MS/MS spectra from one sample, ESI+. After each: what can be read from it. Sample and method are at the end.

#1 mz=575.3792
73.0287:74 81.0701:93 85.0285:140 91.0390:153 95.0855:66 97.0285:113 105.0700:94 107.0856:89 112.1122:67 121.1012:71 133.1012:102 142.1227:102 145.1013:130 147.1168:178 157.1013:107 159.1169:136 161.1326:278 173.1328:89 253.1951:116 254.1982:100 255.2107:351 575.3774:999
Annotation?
By mass alone: 173.1328 C13H17+, 161.1326 C12H17+, 159.1169 C12H15+, 157.1013 C12H13+, 147.1168 C11H15+, 145.1013 C11H13+, 142.1227 C8H16NO+, 133.1012 C10H13+, 121.1012 C9H13+, 112.1122 C7H14N+, 107.0856 C8H11+, 105.0700 C8H9+, 97.0285 C5H5O2+, 95.0855 C7H11+, 91.0390 C3H7O3+, 85.0285 C4H5O2+, 81.0701 C6H9+, 73.0287 C3H5O2+. Ranked ion formulas (unconfirmed): C31H51N4O6+, score 0.17. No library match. Retention time: 8.4 min.

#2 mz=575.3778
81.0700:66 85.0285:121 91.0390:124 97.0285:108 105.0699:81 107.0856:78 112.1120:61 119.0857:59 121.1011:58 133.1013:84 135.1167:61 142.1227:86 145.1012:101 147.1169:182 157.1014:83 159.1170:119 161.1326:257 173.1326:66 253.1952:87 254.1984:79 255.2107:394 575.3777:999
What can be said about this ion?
By mass alone: 173.1326 C13H17+, 161.1326 C12H17+, 159.1170 C12H15+, 157.1014 C12H13+, 147.1169 C11H15+, 145.1012 C11H13+, 142.1227 C8H16NO+, 135.1167 C10H15+, 133.1013 C10H13+, 121.1011 C9H13+, 119.0857 C9H11+, 112.1120 C7H14N+, 107.0856 C8H11+, 105.0699 C8H9+, 97.0285 C5H5O2+, 91.0390 C3H7O3+, 85.0285 C4H5O2+, 81.0700 C6H9+. No formula scored well. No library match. Retention time: 8.4 min.

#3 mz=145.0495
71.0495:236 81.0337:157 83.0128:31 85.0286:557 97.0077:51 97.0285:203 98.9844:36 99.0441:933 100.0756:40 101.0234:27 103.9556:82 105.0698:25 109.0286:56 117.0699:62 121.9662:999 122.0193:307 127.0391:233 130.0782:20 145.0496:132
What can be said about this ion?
Ion formula C6H9O4+; adduct and structure open. Possibly formed in the source. Retention time: 8.5 min.
Annotated peaks: m/z 71.0495 C4H7O+; m/z 81.0337 C5H5O+; m/z 85.0286 C4H5O2+; m/z 97.0285 C5H5O2+; m/z 99.0441 C5H7O2+; m/z 109.0286 C6H5O2+; m/z 127.0391 C6H7O3+; m/z 145.0496 precursor

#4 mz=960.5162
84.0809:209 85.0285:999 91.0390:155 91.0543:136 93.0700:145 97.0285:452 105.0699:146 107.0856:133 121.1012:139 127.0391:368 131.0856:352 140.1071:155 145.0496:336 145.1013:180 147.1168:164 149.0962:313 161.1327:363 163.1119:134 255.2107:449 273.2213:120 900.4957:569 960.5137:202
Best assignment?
C47H78NO19+; most likely C47H77NO19 as [M+H]+. No structure assigned. Likely class: Steroids and steroid derivatives. Retention time: 8.6 min.
Candidates for C47H77NO19 [M+H]+, with the chance of each: CC(=O)OC1CC(C)CNC12OC1CC3C4CCC5CC(OC6OC(CO)C(OC7OC(CO)C(O)C(O)C7OC7OC(CO)C(O)C(O)C7O)C(O)C6O)CCC5(C)C4CCC3(C)C1C2C (in silico): 12%; CC(=O)OC1CC(C)CNC12OC1CC3C4CCC5CC(OC6OC(CO)C(O)C(OC7OC(CO)C(O)C(O)C7O)C6OC6OC(CO)C(O)C(O)C6O)CCC5(C)C4CCC3(C)C1C2C (in silico): 4%; other: 84%
Annotated peaks: m/z 84.0809 C5H10N+; m/z 85.0285 C4H5O2+; m/z 91.0390 C3H7O3+; m/z 91.0543 C7H7+; m/z 93.0700 C7H9+; m/z 97.0285 C5H5O2+; m/z 105.0699 C8H9+; m/z 107.0856 C8H11+; m/z 121.1012 C9H13+; m/z 127.0391 C6H7O3+; m/z 131.0856 C10H11+; m/z 140.1071 C8H14NO+; m/z 145.0496 C6H9O4+; m/z 145.1013 C11H13+; m/z 147.1168 C11H15+; m/z 149.0962 C10H13O+; m/z 161.1327 C12H17+; m/z 163.1119 C11H15O+; m/z 255.2107 C19H27+; m/z 273.2213 C19H29O+; m/z 900.4957 C45H74NO17+; m/z 960.5137 precursor

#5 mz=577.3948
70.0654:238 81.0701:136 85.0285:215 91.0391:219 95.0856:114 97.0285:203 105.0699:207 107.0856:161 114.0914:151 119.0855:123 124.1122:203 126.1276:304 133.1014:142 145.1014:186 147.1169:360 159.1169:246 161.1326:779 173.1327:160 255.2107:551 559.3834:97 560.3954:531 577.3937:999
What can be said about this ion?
C33H54NO7+; most likely C33H53NO7 as [M+H]+. No structure assigned. What was isolated is the M+1 isotope of that ion. Retention time: 8.6 min.

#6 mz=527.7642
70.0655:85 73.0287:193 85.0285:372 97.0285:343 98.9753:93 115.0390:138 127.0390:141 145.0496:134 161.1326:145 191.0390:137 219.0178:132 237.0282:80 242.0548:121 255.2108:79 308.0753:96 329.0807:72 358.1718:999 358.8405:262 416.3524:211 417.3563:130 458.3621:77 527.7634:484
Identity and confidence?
By mass alone: 161.1326 C12H17+, 127.0390 C6H7O3+, 115.0390 C5H7O3+, 97.0285 C5H5O2+, 85.0285 C4H5O2+, 73.0287 C3H5O2+, 70.0655 C4H8N+. No formula scored well. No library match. Retention time: 8.6 min.

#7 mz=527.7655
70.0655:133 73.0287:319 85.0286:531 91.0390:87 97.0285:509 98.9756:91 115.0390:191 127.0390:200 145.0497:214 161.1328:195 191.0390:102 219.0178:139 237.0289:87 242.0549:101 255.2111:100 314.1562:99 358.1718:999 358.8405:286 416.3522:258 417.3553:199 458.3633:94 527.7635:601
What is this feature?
By mass alone: 161.1328 C12H17+, 127.0390 C6H7O3+, 115.0390 C5H7O3+, 97.0285 C5H5O2+, 91.0390 C3H7O3+, 85.0286 C4H5O2+, 73.0287 C3H5O2+, 70.0655 C4H8N+. No formula scored well. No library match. Retention time: 8.6 min.

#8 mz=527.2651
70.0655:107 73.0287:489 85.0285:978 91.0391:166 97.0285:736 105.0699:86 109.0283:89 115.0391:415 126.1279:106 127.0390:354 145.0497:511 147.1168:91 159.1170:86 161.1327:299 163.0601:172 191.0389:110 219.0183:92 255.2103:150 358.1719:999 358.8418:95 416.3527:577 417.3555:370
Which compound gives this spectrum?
By mass alone: 161.1327 C12H17+, 159.1170 C12H15+, 147.1168 C11H15+, 127.0390 C6H7O3+, 126.1279 C8H16N+, 115.0391 C5H7O3+, 105.0699 C8H9+, 97.0285 C5H5O2+, 91.0391 C3H7O3+, 85.0285 C4H5O2+, 73.0287 C3H5O2+, 70.0655 C4H8N+. No formula scored well. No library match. Retention time: 8.6 min.

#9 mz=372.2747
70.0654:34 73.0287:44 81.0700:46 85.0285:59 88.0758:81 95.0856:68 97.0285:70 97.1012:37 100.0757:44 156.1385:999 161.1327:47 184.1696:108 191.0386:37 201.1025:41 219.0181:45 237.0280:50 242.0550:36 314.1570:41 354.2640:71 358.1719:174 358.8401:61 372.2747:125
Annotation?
Best ion formula, uncertain: C20H38NO5+. Retention time: 8.6 min.
Annotated peaks: m/z 73.0287 C3H5O2+; m/z 81.0700 C6H9+; m/z 85.0285 C4H5O2+; m/z 88.0758 C4H10NO+; m/z 95.0856 C7H11+; m/z 97.0285 C5H5O2+; m/z 100.0757 C5H10NO+; m/z 156.1385 C9H18NO+; m/z 161.1327 C12H17+; m/z 184.1696 C11H22NO+; m/z 354.2640 C20H36NO4+; m/z 372.2747 precursor

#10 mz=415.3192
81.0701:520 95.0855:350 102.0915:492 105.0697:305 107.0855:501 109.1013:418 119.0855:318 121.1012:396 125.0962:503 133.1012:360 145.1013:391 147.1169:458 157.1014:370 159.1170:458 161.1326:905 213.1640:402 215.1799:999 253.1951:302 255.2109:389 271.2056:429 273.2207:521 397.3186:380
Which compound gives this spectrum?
By mass alone: 161.1326 C12H17+, 159.1170 C12H15+, 157.1014 C12H13+, 147.1169 C11H15+, 145.1013 C11H13+, 133.1012 C10H13+, 125.0962 C8H13O+, 121.1012 C9H13+, 119.0855 C9H11+, 109.1013 C8H13+, 107.0855 C8H11+, 105.0697 C8H9+, 102.0915 C5H12NO+, 95.0855 C7H11+, 81.0701 C6H9+. No formula scored well. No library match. Retention time: 8.7 min.

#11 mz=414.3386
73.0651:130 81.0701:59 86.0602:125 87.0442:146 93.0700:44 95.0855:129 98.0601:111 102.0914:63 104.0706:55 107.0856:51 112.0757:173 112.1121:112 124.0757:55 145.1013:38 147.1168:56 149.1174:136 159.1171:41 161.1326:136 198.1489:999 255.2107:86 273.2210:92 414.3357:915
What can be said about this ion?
Best ion formula, uncertain: C27H44NO2+. Likely class: Steroids and steroid derivatives. A better scan would help confirm this. Retention time: 8.7 min.
Candidates for C27H43NO2 [M+H]+, with the chance of each: CC1C=CC2(NC1)OC1CC3C4CCC5CC(O)CCC5(C)C4CCC3(C)C1C2C (in silico): 7%; CC1CNC2=C(C1)OC1CC3C4CCC5CC(O)CCC5(C)C4CCC3(C)C1C2C: 4%; other: 89%
Annotated peaks: m/z 73.0651 C4H9O+; m/z 81.0701 C6H9+; m/z 86.0602 C4H8NO+; m/z 87.0442 C4H7O2+; m/z 93.0700 C7H9+; m/z 95.0855 C7H11+; m/z 98.0601 C5H8NO+; m/z 102.0914 C5H12NO+; m/z 104.0706 C4H10NO2+; m/z 107.0856 C8H11+; m/z 112.0757 C6H10NO+; m/z 112.1121 C7H14N+; m/z 124.0757 C7H10NO+; m/z 147.1168 C11H15+; m/z 159.1171 C12H15+; m/z 161.1326 C12H17+; m/z 198.1489 C11H20NO2+; m/z 255.2107 C19H27+; m/z 273.2210 C19H29O+; m/z 414.3357 precursor

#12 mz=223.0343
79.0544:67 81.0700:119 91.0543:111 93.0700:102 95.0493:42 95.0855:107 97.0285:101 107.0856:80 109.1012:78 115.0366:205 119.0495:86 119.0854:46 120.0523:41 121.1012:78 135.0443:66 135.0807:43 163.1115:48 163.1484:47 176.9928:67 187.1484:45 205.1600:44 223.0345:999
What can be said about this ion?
Best ion formula, uncertain: C5H13NaO6P+. A better scan would help confirm this. Retention time: 8.7 min.

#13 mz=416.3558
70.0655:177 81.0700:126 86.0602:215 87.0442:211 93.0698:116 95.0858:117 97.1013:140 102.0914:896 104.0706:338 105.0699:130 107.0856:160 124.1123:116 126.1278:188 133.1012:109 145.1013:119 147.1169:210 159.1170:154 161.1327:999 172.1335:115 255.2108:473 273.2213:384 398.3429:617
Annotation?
By mass alone: 172.1335 C9H18NO2+, 161.1327 C12H17+, 159.1170 C12H15+, 147.1169 C11H15+, 145.1013 C11H13+, 133.1012 C10H13+, 126.1278 C8H16N+, 124.1123 C8H14N+, 107.0856 C8H11+, 105.0699 C8H9+, 104.0706 C4H10NO2+, 102.0914 C5H12NO+, 97.1013 C7H13+, 95.0858 C7H11+, 93.0698 C7H9+, 87.0442 C4H7O2+, 86.0602 C4H8NO+, 81.0700 C6H9+, 70.0655 C4H8N+. No formula scored well. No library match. Retention time: 8.8 min.

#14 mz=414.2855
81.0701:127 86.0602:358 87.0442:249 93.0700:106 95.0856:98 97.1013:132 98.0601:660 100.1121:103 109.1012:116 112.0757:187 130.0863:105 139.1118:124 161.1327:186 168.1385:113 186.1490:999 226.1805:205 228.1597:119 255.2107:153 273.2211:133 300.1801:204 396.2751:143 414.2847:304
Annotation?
Best ion formula, uncertain: C22H40NO6+. Retention time: 8.9 min.
Annotated peaks: m/z 81.0701 C6H9+; m/z 86.0602 C4H8NO+; m/z 87.0442 C4H7O2+; m/z 93.0700 C7H9+; m/z 95.0856 C7H11+; m/z 97.1013 C7H13+; m/z 98.0601 C5H8NO+; m/z 100.1121 C6H14N+; m/z 109.1012 C8H13+; m/z 112.0757 C6H10NO+; m/z 130.0863 C6H12NO2+; m/z 139.1118 C9H15O+; m/z 161.1327 C12H17+; m/z 168.1385 C10H18NO+; m/z 186.1490 C10H20NO2+; m/z 226.1805 C13H24NO2+; m/z 228.1597 C12H22NO3+; m/z 255.2107 C19H27+; m/z 273.2211 C19H29O+; m/z 300.1801 C15H26NO5+; m/z 396.2751 C22H38NO5+; m/z 414.2847 precursor

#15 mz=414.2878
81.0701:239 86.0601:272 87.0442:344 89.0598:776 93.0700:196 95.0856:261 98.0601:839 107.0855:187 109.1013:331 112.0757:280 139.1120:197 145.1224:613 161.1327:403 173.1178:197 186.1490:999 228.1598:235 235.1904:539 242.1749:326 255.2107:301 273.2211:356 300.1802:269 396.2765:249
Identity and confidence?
Losses from the precursor: H2O to 396.2765. By mass alone: 173.1178 C9H17O3+, 161.1327 C12H17+, 145.1224 C8H17O2+, 139.1120 C9H15O+, 112.0757 C6H10NO+, 109.1013 C8H13+, 107.0855 C8H11+, 98.0601 C5H8NO+, 95.0856 C7H11+, 93.0700 C7H9+, 89.0598 C4H9O2+, 87.0442 C4H7O2+, 86.0601 C4H8NO+, 81.0701 C6H9+. No formula scored well. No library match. Retention time: 8.9 min.

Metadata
Sample origin: Solanum lycopersicum
Acquired on: Q Exactive
Material: Seedling
Time: 24h
Method: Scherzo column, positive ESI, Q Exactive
Extract: methanol-water (1:1)
Data set: Tomato Endophyte Positive Mode
